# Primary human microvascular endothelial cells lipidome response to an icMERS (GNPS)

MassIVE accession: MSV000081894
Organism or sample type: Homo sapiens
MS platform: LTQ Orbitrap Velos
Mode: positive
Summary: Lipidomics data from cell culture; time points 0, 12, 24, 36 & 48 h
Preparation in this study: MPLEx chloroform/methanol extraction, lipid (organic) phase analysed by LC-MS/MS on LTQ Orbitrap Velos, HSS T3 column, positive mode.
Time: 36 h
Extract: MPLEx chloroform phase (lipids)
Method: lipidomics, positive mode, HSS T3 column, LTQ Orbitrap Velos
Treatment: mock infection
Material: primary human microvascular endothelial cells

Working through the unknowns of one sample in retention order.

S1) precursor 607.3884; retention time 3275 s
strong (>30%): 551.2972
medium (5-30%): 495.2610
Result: Best ion formula, uncertain: C38H56O4P+. A better scan would help confirm this. Some main peaks are unassigned, so the spectrum may be mixed.

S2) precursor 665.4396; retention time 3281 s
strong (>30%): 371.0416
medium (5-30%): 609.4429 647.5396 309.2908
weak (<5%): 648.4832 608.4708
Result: Best ion formula, uncertain: C39H58FN4O4+. A better scan would help confirm this. Some main peaks are unassigned, so the spectrum may be mixed.

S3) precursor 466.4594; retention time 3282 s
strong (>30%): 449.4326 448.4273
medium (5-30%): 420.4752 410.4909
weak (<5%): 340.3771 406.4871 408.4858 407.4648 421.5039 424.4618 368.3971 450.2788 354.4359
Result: Best ion formula, uncertain: C30H60NO2+.
Fragment ions: m/z 449.4326 C30H57O2+ loss of NH3
